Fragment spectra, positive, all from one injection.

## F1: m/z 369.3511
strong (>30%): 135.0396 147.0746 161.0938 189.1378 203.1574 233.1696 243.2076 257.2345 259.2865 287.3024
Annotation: The ion is C27H45+. A better scan would help confirm this. Much of the strong signal is not assigned to this ion. RT = 74.9 min

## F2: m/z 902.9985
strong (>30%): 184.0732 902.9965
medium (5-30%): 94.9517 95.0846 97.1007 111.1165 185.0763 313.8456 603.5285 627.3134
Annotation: Fragments with one fitting formula: 111.1165 C8H15+, 97.1007 C7H13+. RT = 74.9 min

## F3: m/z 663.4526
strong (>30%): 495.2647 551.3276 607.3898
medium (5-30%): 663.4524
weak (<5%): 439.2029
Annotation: [M+H]+ of C42H63O4P, probably Tris(2,4-di-tert-butylphenyl)phosphate, CC(C)(C)c1ccc(OP(=O)(Oc2ccc(C(C)(C)C)cc2C(C)(C)C)Oc2ccc(C(C)(C)C)cc2C(C)(C)C)c(C(C)(C)C)c1. Likely class: Organic phosphoric acids and derivatives. (p = 0.80). RT = 75.0 min.
Annotated peaks: 663.4524 C42H64O4P+ precursor; 607.3898 C38H56O4P+ (C4H8 lost); 551.3276 C34H48O4P+ (C8H16 lost); 495.2647 C30H40O4P+ (C12H24 lost); 439.2029 C26H32O4P+
Candidates for C42H63O4P [M+H]+, with the chance of each: Tris(2,4-di-tert-butylphenyl)phosphate, CC(C)(C)c1ccc(OP(=O)(Oc2ccc(C(C)(C)C)cc2C(C)(C)C)Oc2ccc(C(C)(C)C)cc2C(C)(C)C)c(C(C)(C)C)c1: 0.80; tris(3,5-ditert-butylphenyl) phosphate, CC(C)(C)c1cc(OP(=O)(Oc2cc(C(C)(C)C)cc(C(C)(C)C)c2)Oc2cc(C(C)(C)C)cc(C(C)(C)C)c2)cc(C(C)(C)C)c1: 0.04; other: 0.16

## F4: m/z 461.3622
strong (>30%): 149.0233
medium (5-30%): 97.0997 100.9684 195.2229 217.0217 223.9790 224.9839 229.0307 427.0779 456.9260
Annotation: Ion formula probably C29H49O4+. Likely class: Benzene and substituted derivatives. (p = 0.70). RT = 75.1 min.
Annotated peaks: 149.0233 C8H5O3+
Candidates for C29H48O4 [M+H]+, with the chance of each: 1-O-decyl 2-O-undecyl benzene-1,2-dicarboxylate, CCCCCCCCCCCOC(=O)c1ccccc1C(=O)OCCCCCCCCCC: 0.16; 1-O-decyl 2-O-(9-methyldecyl) benzene-1,2-dicarboxylate, CCCCCCCCCCOC(=O)c1ccccc1C(=O)OCCCCCCCCC(C)C: 0.07; 1-O-hexadecyl 2-O-(3-methylbutyl) benzene-1,2-dicarboxylate, CCCCCCCCCCCCCCCCOC(=O)c1ccccc1C(=O)OCCC(C)C: 0.04; CCCCCCCCCCCCCCOC(=O)c1ccccc1C(=O)OC(C)CCC(C)C: 0.04; 2-O-(8-methylnonyl) 1-O-undecyl benzene-1,2-dicarboxylate, CCCCCCCCCCCOC(=O)c1ccccc1C(=O)OCCCCCCCC(C)C: 0.04; other: 0.65

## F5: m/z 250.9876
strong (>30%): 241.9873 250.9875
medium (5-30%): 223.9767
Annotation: Likely inorganic or metal-containing ion. (p = 0.80). RT = 75.3 min

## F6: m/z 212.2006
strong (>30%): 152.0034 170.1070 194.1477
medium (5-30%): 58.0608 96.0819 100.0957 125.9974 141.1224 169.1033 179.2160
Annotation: Ion formula probably C13H26NO+. Much of the strong signal is not assigned to this ion. RT = 75.6 min

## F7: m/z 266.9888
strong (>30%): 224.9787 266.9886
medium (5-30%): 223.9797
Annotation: Likely inorganic or metal-containing ion. (p = 0.80). RT = 75.8 min

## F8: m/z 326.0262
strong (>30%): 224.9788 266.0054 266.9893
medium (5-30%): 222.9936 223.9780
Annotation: Losses from the precursor: C2H4O2 to 266.0054. Formula candidates: C12H12N3O4S2+ (score 0.90, explains 93%). If right, neutral C12H11N3O4S2, [M+H]+. If C12H12N3O4S2+: fragments: 266.9893 C10H7N2O3S2+, 266.0054 C10H8N3O2S2+, 224.9788 C8H5N2O2S2+, 223.9780 C4H6N3O4S2+. RT = 75.8 min

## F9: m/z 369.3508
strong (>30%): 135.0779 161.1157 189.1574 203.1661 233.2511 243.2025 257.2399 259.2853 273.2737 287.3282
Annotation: The ion is C27H45+. A better scan would help confirm this. Much of the strong signal is not assigned to this ion. RT = 75.9 min

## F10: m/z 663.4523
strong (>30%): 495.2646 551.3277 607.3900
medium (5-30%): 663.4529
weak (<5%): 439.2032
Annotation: [M+H]+ of C42H63O4P, probably Tris(2,4-di-tert-butylphenyl)phosphate, CC(C)(C)c1ccc(OP(=O)(Oc2ccc(C(C)(C)C)cc2C(C)(C)C)Oc2ccc(C(C)(C)C)cc2C(C)(C)C)c(C(C)(C)C)c1. Likely class: Organic phosphoric acids and derivatives. (p = 0.80). RT = 76.1 min.
Annotated peaks: 663.4529 C42H64O4P+ precursor; 607.3900 C38H56O4P+ (C4H8 lost); 551.3277 C34H48O4P+ (C8H16 lost); 495.2646 C30H40O4P+ (C12H24 lost); 439.2032 C26H32O4P+
Candidates for C42H63O4P [M+H]+, with the chance of each: Tris(2,4-di-tert-butylphenyl)phosphate, CC(C)(C)c1ccc(OP(=O)(Oc2ccc(C(C)(C)C)cc2C(C)(C)C)Oc2ccc(C(C)(C)C)cc2C(C)(C)C)c(C(C)(C)C)c1: 0.80; tris(3,5-ditert-butylphenyl) phosphate, CC(C)(C)c1cc(OP(=O)(Oc2cc(C(C)(C)C)cc(C(C)(C)C)c2)Oc2cc(C(C)(C)C)cc(C(C)(C)C)c2)cc(C(C)(C)C)c1: 0.04; other: 0.16

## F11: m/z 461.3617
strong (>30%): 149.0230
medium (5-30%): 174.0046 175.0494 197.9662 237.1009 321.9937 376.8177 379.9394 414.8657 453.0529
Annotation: Ion formula probably C29H49O4+. Likely class: Benzene and substituted derivatives. (p = 0.60). RT = 76.1 min.
Annotated peaks: 149.0230 C8H5O3+
Candidates for C29H48O4 [M+H]+, with the chance of each: 1-O-decyl 2-O-undecyl benzene-1,2-dicarboxylate, CCCCCCCCCCCOC(=O)c1ccccc1C(=O)OCCCCCCCCCC: 0.16; 1-O-decyl 2-O-(9-methyldecyl) benzene-1,2-dicarboxylate, CCCCCCCCCCOC(=O)c1ccccc1C(=O)OCCCCCCCCC(C)C: 0.05; 1-O-hexadecyl 2-O-(3-methylbutyl) benzene-1,2-dicarboxylate, CCCCCCCCCCCCCCCCOC(=O)c1ccccc1C(=O)OCCC(C)C: 0.04; 2-O-(8-methylnonyl) 1-O-undecyl benzene-1,2-dicarboxylate, CCCCCCCCCCCOC(=O)c1ccccc1C(=O)OCCCCCCCC(C)C: 0.03; 2-O-hexan-3-yl 1-O-pentadecyl benzene-1,2-dicarboxylate, CCCCCCCCCCCCCCCOC(=O)c1ccccc1C(=O)OC(CC)CCC: 0.03; other: 0.69

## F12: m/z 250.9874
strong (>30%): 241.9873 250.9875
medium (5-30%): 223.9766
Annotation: Likely inorganic or metal-containing ion. (p = 0.80). RT = 76.4 min

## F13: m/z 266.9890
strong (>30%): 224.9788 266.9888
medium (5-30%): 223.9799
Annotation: Likely inorganic or metal-containing ion. (p = 0.80). RT = 76.8 min

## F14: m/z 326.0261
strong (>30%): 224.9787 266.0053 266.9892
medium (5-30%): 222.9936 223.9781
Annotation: Losses from the precursor: C2H4O2 to 266.0053. Formula candidates: C12H12N3O4S2+ (score 0.81, explains 89%). If right, neutral C12H11N3O4S2, [M+H]+. If C12H12N3O4S2+: fragment formulas: 266.9892 C10H7N2O3S2+, 266.0053 C10H8N3O2S2+, 224.9787 C8H5N2O2S2+, 223.9781 C4H6N3O4S2+. RT = 76.8 min

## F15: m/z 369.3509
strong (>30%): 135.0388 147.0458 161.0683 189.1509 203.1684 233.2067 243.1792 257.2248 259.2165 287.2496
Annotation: The ion is C27H45+. A better scan would help confirm this. Much of the strong signal is not assigned to this ion. RT = 76.9 min

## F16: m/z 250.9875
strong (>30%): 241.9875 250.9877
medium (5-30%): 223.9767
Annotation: Likely inorganic or metal-containing ion. (p = 0.80). RT = 77.4 min

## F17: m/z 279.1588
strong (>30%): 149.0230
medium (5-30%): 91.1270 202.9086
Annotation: Ion C16H23O4+, likely [M+H]+ of C16H22O4; structure open. Likely class: Benzene and substituted derivatives. (p = 0.83). RT = 77.5 min.
Annotated peaks: 149.0230 C8H5O3+ (C8H18O lost)
Candidates for C16H22O4 [M+H]+, with the chance of each: Diisobutyl phthalate, CC(C)COC(=O)c1ccccc1C(=O)OCC(C)C: 0.30; Octyl hydrogen phthalate, CCCCCCCCOC(=O)c1ccccc1C(=O)O: 0.07; Dibutyl phthalate, CCCCOC(=O)c1ccccc1C(=O)OCCCC: 0.07; 2-Methyl butyl propyl phthalate, CCCOC(=O)c1ccccc1C(=O)OCC(C)CC: 0.03; other: 0.53

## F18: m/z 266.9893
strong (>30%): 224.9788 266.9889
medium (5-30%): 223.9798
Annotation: Likely inorganic or metal-containing ion. (p = 0.80). RT = 77.9 min

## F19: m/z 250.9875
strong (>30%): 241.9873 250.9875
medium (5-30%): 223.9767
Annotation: Likely inorganic or metal-containing ion. (p = 0.80). RT = 78.5 min

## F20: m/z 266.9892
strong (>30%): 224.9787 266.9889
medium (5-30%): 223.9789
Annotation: Likely inorganic or metal-containing ion. (p = 0.80). RT = 78.9 min

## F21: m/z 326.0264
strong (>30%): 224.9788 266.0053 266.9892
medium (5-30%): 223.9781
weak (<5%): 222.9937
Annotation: Losses from the precursor: C2H4O2 to 266.0053. Formula candidates: C12H12N3O4S2+ (score 0.47, explains 92%). RT = 78.9 min

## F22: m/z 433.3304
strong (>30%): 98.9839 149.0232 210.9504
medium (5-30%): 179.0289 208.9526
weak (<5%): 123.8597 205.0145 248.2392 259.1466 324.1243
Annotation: Ion formula probably C27H45O4+. Much of the strong signal is not assigned to this ion. RT = 79.4 min

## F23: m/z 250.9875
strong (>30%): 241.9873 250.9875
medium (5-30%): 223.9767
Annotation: Likely inorganic or metal-containing ion. (p = 0.80). RT = 79.5 min

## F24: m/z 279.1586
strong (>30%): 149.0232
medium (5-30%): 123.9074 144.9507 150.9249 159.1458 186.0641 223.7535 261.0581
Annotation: Ion C16H23O4+, likely [M+H]+ of C16H22O4; structure open. Likely class: Benzene and substituted derivatives. (p = 0.81). RT = 79.6 min.
Annotated peaks: 149.0232 C8H5O3+ (C8H18O lost)
Candidates for C16H22O4 [M+H]+, with the chance of each: Octyl hydrogen phthalate, CCCCCCCCOC(=O)c1ccccc1C(=O)O: 0.25; Diisobutyl phthalate, CC(C)COC(=O)c1ccccc1C(=O)OCC(C)C: 0.06; Dibutyl phthalate, CCCCOC(=O)c1ccccc1C(=O)OCCCC: 0.05; other: 0.64

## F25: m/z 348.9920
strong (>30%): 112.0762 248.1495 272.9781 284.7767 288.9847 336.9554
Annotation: Likely inorganic or metal-containing ion. (p = 0.65). RT = 79.7 min

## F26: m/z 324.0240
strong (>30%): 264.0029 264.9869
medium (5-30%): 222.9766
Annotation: Losses from the precursor: C2H4O2 to 264.0029. Formula candidates: C8H16KNO8P+ (score 0.09, explains 100%). RT = 79.8 min

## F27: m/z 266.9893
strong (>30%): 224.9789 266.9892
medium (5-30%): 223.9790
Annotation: Likely inorganic or metal-containing ion. (p = 0.80). RT = 79.9 min

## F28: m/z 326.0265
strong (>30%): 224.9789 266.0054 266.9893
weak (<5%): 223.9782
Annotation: Losses from the precursor: C2H4O2 to 266.0054. Formula candidates: C12H12N3O4S2+ (score 0.49, explains 92%). RT = 79.9 min

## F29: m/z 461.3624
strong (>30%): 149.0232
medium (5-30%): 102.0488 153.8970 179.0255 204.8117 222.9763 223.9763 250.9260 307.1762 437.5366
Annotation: Ion formula probably C29H49O4+. This ion alone may not settle the call. (p = 0.60). RT = 80.2 min.
Annotated peaks: 149.0232 C8H5O3+

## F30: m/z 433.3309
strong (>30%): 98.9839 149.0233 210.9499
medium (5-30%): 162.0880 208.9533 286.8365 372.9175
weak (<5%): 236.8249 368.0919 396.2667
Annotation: Ion formula probably C27H45O4+. A better scan would help confirm this. Much of the strong signal is not assigned to this ion. RT = 80.5 min

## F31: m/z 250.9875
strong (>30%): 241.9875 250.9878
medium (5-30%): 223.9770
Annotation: Likely inorganic or metal-containing ion. (p = 0.80). RT = 80.6 min

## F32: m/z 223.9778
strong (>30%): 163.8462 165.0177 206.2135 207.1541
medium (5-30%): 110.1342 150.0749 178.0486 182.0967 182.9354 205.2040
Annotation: Likely inorganic or metal-containing ion. A better scan would help confirm this. (p = 0.78). RT = 80.6 min

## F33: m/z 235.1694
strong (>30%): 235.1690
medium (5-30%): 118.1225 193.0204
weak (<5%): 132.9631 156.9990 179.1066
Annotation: Losses from the precursor: C4H8 to 179.1066. RT = 80.8 min

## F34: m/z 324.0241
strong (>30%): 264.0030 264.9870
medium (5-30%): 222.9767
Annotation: Losses from the precursor: C2H4O2 to 264.0030. Formula candidates: C8H16KNO8P+ (score 0.13, explains 100%). RT = 80.8 min

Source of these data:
Organism: Homo sapiens
MS platform: LTQ Orbitrap Velos
Time: 48 h
Treatment: icMERS-CoV infection
Method: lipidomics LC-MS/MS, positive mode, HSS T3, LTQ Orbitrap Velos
Material: primary lung fibroblasts
Data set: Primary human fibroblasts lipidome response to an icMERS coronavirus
